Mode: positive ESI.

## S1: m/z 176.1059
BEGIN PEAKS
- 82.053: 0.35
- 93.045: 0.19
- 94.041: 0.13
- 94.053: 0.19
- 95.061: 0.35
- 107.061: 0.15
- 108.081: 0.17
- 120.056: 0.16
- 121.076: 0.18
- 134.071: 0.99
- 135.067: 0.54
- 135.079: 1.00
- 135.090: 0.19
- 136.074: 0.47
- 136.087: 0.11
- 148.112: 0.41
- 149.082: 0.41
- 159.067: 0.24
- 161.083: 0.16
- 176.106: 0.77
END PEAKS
Precursor loses CO to 148.112. Low-mass fragments fit 161.083 C8H9N4+, 148.112 C10H14N+, 136.087 C7H10N3+, 134.071 C7H8N3+, 121.076 C7H9N2+, 120.056 C6H6N3+, 108.081 C7H10N+, 107.061 C6H7N2+. tR 0.3 min.

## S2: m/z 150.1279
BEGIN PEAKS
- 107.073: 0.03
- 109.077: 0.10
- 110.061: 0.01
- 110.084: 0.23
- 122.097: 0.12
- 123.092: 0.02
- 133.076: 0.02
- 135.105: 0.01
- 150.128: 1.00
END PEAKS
Ion formula C10H16N+; adduct and structure open. tR 0.3 min.

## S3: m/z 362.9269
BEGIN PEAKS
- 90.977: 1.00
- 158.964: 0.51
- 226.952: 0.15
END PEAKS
Probably not a sample metabolite as such: salt cluster ion, C5H5O10Na6+. Confidence 0.94. tR 0.5 min.

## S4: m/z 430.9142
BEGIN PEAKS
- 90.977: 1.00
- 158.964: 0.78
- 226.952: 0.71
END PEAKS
Probably not a sample metabolite as such: salt cluster ion, C6H6O12Na7+. Confidence 0.84. tR 0.5 min.

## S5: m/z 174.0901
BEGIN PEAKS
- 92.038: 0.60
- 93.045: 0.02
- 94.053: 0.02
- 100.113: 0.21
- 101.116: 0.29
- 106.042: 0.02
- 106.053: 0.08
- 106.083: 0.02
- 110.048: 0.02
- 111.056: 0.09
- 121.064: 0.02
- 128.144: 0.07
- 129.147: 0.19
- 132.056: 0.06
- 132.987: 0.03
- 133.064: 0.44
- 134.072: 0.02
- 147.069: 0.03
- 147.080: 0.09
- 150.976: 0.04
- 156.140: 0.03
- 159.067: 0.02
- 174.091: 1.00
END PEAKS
Precursor loses HCN to 147.080. Low-mass fragments fit 132.056 C7H6N3+. tR 0.5 min.

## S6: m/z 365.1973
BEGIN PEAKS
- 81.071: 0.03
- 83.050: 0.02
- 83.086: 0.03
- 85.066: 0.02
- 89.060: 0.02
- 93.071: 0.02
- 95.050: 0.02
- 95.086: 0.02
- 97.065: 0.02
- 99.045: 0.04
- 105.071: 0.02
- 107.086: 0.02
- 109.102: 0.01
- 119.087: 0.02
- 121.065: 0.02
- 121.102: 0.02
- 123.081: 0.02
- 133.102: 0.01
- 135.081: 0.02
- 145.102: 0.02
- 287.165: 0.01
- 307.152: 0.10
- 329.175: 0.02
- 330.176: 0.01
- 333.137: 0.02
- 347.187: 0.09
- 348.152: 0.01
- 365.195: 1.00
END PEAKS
Precursor loses H2O to 347.187. Low-mass fragments fit 145.102 C11H13+, 135.081 C9H11O+, 133.102 C10H13+, 123.081 C8H11O+, 121.102 C9H13+, 121.065 C8H9O+, 119.087 C9H11+, 109.102 C8H13+, 107.086 C8H11+, 105.071 C8H9+, 99.045 C5H7O2+, 97.065 C6H9O+, 95.086 C7H11+, 95.050 C6H7O+, 93.071 C7H9+, 89.060 C4H9O2+, 85.066 C5H9O+, 83.086 C6H11+, 83.050 C5H7O+, 81.071 C6H9+. tR 0.8 min.

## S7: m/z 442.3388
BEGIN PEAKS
- 87.045: 0.03
- 89.060: 0.03
- 99.045: 0.06 = C5H7O2+
- 99.081: 0.06 = C6H11O+
- 101.097: 0.04
- 115.076: 0.16 = C6H11O2+
- 117.091: 1.00 = C6H13O2+
- 175.133: 0.45 = C9H19O3+
- 233.175: 0.15 = C12H25O4+
- 251.186: 0.03
- 425.312: 0.10 = C21H45O8+ loss of NH3
END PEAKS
Likely PPG (7), CC(O)COC(C)COC(C)COC(C)COC(C)COC(C)COC(C)CO or a close isomer (C21H44O8, [M+NH4]+). Likely class: Organooxygen compounds. Confidence 0.87. tR 0.8 min.
Ranked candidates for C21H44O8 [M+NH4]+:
- PPG (7), CC(O)COC(C)COC(C)COC(C)COC(C)COC(C)COC(C)CO (38%)
- CC(O)COCC(C)OCC(C)OCC(C)OCC(C)OCC(C)OCC(C)O (4%)
- other (58%)

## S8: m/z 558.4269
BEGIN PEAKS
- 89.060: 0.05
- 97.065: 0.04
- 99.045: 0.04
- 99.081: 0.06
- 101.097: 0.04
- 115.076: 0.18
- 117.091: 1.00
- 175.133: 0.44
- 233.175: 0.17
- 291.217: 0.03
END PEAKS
Formula candidates: C33H56N3O4+ 0.43. Low-mass fragments fit 117.091 C6H13O2+, 115.076 C6H11O2+, 99.081 C6H11O+. tR 0.8 min.

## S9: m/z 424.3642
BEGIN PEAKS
- 83.086: 0.11 = C6H11+
- 85.102: 0.90 = C6H13+
- 87.045: 0.09 = C4H7O2+
- 87.081: 0.04
- 89.060: 1.00
- 97.102: 0.05 = C7H13+
- 99.117: 0.12 = C7H15+
- 103.076: 0.05 = C5H11O2+
- 117.091: 0.12 = C6H13O2+
- 131.107: 0.03
- 133.086: 0.39
- 141.164: 0.13 = C10H21+
- 151.097: 0.19 = C6H15O4+
- 175.133: 0.03
- 177.112: 0.03
- 185.190: 0.09 = C12H25O+
- 191.128: 0.06 = C9H19O4+
- 229.217: 0.08 = C14H29O2+
- 239.149: 0.07 = C10H23O6+
- 273.243: 0.15
- 291.253: 0.08 = C16H35O4+
- 349.295: 0.08 = C19H41O5+ loss of C3H9NO
- 407.337: 0.14 = C22H47O6+ loss of NH3
END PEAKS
Likely Laureth-5, CCCCCCCCCCCCOCCOCCOCCOCCOCCO or a close isomer (C22H46O6, [M+NH4]+). Likely class: Organooxygen compounds. Confidence 0.71. tR 1.0 min.

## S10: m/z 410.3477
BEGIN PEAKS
- 83.086: 0.08 = C6H11+
- 85.102: 0.63 = C6H13+
- 87.045: 0.07 = C4H7O2+
- 87.081: 0.05 = C5H11O+
- 89.060: 1.00
- 99.118: 0.07 = C7H15+
- 103.076: 0.06 = C5H11O2+
- 117.091: 0.04
- 131.107: 0.11 = C7H15O2+
- 133.086: 0.17
- 141.164: 0.06 = C10H21+
- 147.102: 0.04 = C7H15O3+
- 151.097: 0.04
- 177.112: 0.08
- 185.190: 0.05 = C12H25O+
- 195.123: 0.04 = C8H19O5+
- 229.216: 0.17
- 243.232: 0.06
- 273.242: 0.06
- 287.258: 0.04
- 392.335: 0.03
- 393.322: 0.18 = C21H45O6+ loss of NH3
END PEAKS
Tentatively 2-[2-[2-[2-(2-undecoxyethoxy)ethoxy]ethoxy]ethoxy]ethanol, CCCCCCCCCCCOCCOCCOCCOCCOCCO or a related isomer (C21H44O6, [M+NH4]+). Likely class: Organooxygen compounds. Confidence 0.51. tR 1.1 min.

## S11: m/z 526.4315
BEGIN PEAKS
- 83.086: 0.05 = C6H11+
- 85.102: 0.48 = C6H13+
- 87.045: 0.08 = C4H7O2+
- 87.081: 0.04
- 89.060: 1.00
- 99.118: 0.04 = C7H15+
- 103.076: 0.03
- 117.092: 0.07 = C6H13O2+
- 131.107: 0.14 = C7H15O2+
- 133.086: 0.09
- 141.164: 0.07 = C10H21+
- 160.097: 0.04 = C7H14NO3+
- 177.113: 0.07
- 185.191: 0.04
- 229.217: 0.29 = C14H29O2+
- 273.243: 0.10 = C16H33O3+
- 508.183: 0.03
END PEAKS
Tentatively CCCCCCCCCCOCCOCCOCCOCCOCCOCCOCCOC(C)C or a related isomer (C27H56O8, [M+NH4]+). Likely class: Organooxygen compounds. Confidence 0.50. tR 1.1 min.

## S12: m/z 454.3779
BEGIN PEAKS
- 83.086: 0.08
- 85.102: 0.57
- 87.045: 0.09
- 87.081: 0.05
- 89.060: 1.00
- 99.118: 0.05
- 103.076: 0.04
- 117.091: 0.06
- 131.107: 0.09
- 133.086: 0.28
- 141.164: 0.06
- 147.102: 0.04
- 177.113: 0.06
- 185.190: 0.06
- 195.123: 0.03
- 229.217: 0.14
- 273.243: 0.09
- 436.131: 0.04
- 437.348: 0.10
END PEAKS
Low-mass fragments fit 141.164 C10H21+, 133.086 C6H13O3+, 131.107 C7H15O2+, 117.091 C6H13O2+, 89.060 C4H9O2+, 87.045 C4H7O2+, 85.102 C6H13+, 83.086 C6H11+. tR 1.1 min.

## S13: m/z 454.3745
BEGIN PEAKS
- 83.086: 0.06 = C6H11+
- 85.102: 0.58 = C6H13+
- 87.045: 0.06 = C4H7O2+
- 89.060: 1.00 = C4H9O2+
- 99.118: 0.04
- 103.076: 0.06 = C5H11O2+
- 117.092: 0.10 = C6H13O2+
- 131.107: 0.12 = C7H15O2+
- 133.086: 0.29 = C6H13O3+
- 141.165: 0.08 = C10H21+
- 177.113: 0.07 = C8H17O4+
- 185.191: 0.03
- 195.124: 0.03
- 229.216: 0.15 = C14H29O2+
- 239.150: 0.05 = C10H23O6+
- 243.232: 0.03
- 273.243: 0.10
- 287.260: 0.03
- 401.126: 0.04
- 437.148: 0.07
- 437.346: 0.11
END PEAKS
Tentatively CCCCCCCCCCCOCCOCCOCCOCCOCCOCCO or a related isomer (C23H48O7, [M+NH4]+). Likely class: Organooxygen compounds. Confidence 0.51. tR 1.1 min.

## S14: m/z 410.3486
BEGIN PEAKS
- 81.071: 0.04
- 83.086: 0.05 = C6H11+
- 85.102: 0.60 = C6H13+
- 87.045: 0.05 = C4H7O2+
- 87.081: 0.05 = C5H11O+
- 89.060: 1.00
- 99.118: 0.07 = C7H15+
- 131.107: 0.10 = C7H15O2+
- 133.086: 0.14
- 141.164: 0.04 = C10H21+
- 147.102: 0.04 = C7H15O3+
- 151.097: 0.04 = C6H15O4+
- 177.113: 0.08
- 195.124: 0.03
- 229.217: 0.16
- 243.232: 0.06
- 273.243: 0.06
- 350.432: 0.03
- 392.146: 0.05
- 393.322: 0.17 = C21H45O6+ loss of NH3
END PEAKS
Tentatively 2-[2-[2-[2-(2-undecoxyethoxy)ethoxy]ethoxy]ethoxy]ethanol, CCCCCCCCCCCOCCOCCOCCOCCOCCO or a related isomer (C21H44O6, [M+NH4]+). Likely class: Organooxygen compounds. Confidence 0.51. tR 1.2 min.

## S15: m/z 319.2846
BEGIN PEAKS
- 81.071: 0.04
- 83.086: 0.04 = C6H11+
- 85.102: 1.00 = C6H13+
- 87.081: 0.07 = C5H11O+
- 89.060: 0.13
- 93.071: 0.04 = C7H9+
- 99.117: 0.04 = C7H15+
- 103.076: 0.15 = C5H11O2+
- 109.065: 0.04
- 133.086: 0.04
- 137.060: 0.04
- 147.116: 0.03
- 151.098: 0.04
- 157.101: 0.04
- 164.071: 0.04
- 184.204: 0.04
- 273.121: 0.04
- 275.139: 0.07
- 291.134: 0.04
- 301.083: 0.07
- 301.118: 0.12
END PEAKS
Ion C18H39O4+, likely [M+H]+ of C18H38O4; structure open. Confidence 0.85. tR 1.2 min.

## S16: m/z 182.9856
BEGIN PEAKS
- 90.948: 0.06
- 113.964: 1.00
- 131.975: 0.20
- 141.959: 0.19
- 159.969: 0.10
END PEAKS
Reads as inorganic or metal-containing ion. Confidence 0.80. tR 1.3 min.

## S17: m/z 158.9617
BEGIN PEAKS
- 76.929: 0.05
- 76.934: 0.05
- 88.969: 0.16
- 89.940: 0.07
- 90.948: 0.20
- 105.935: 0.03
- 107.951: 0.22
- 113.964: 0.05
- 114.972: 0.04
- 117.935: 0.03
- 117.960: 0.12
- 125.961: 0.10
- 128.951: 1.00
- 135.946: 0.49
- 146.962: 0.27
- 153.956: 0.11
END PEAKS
Reads as inorganic or metal-containing ion. Confidence 0.80. tR 1.3 min.

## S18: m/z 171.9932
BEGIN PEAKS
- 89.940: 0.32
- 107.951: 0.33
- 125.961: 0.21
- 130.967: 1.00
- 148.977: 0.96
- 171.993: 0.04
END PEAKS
Reads as inorganic or metal-containing ion. Confidence 0.80. tR 1.3 min.

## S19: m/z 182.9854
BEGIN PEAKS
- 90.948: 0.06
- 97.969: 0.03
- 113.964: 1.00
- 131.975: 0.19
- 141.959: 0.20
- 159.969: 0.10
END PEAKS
Reads as inorganic or metal-containing ion. Confidence 0.80. tR 1.3 min.

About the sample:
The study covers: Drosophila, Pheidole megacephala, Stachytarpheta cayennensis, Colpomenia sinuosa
MS platform: Q Exactive
Sample metadata: material: seawater dissolved organic matter; method: C18 reverse phase, positive mode, Q Exactive; extract: methanol (100%); latitude and longitude as deposited: 21.64 N, 158.07 W
Project: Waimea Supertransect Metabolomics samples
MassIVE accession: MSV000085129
